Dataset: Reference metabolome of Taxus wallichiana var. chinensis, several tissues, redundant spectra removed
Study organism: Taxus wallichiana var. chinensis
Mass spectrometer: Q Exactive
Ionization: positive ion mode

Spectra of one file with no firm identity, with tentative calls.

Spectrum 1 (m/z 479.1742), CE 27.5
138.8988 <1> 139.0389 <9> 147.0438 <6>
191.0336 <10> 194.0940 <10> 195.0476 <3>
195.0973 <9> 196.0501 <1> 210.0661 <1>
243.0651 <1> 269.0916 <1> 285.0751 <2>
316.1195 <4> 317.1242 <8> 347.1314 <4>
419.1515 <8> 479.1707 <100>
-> Mass differences fit C5H8O4 to 347.1314. Fragments with one fitting formula: 139.0389 C7H7O3+.

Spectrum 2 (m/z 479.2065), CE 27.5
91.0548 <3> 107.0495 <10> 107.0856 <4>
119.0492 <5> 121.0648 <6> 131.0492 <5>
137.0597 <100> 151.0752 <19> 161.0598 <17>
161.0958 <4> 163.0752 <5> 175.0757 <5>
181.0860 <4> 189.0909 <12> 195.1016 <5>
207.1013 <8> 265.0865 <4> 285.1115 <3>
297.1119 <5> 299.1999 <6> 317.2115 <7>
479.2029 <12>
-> Best ion formula, uncertain: C28H31O7+. (p = 0.81).
Fragment ions: 479.2029 = C28H31O7+ (precursor); 299.1999 = C20H27O2+; 297.1119 = C18H17O4+; 207.1013 = C12H15O3+; 195.1016 = C11H15O3+; 189.0909 = C12H13O2+; 175.0757 = C11H11O2+; 163.0752 = C10H11O2+; 161.0958 = C11H13O+; 161.0598 = C10H9O2+; 151.0752 = C9H11O2+; 137.0597 = C8H9O2+; 131.0492 = C9H7O+; 121.0648 = C8H9O+; 119.0492 = C8H7O+; 107.0856 = C8H11+; 107.0495 = C7H7O+

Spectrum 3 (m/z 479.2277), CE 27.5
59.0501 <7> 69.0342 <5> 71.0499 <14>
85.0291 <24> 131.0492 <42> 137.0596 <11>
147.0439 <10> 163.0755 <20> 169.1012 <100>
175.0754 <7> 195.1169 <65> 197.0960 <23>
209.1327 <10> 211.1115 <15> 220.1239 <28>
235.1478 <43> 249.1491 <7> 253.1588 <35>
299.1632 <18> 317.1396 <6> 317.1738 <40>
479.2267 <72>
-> Ion C25H35O9+, likely [M+H]+ of C25H34O9; structure open. (p = 0.71).
Fragment ions: 479.2267 = C25H35O9+ (precursor); 253.1588 = C18H21O+; 249.1491 = C15H21O3+; 235.1478 = C18H19+; 220.1239 = C17H16+•; 211.1115 = C15H15O+; 209.1327 = C16H17+; 197.0960 = C14H13O+; 195.1169 = C15H15+; 175.0754 = C11H11O2+; 169.1012 = C13H13+; 163.0755 = C10H11O2+; 147.0439 = C9H7O2+; 137.0596 = C8H9O2+; 131.0492 = C9H7O+; 85.0291 = C4H5O2+; 71.0499 = C4H7O+; 69.0342 = C4H5O+; 59.0501 = C3H7O+
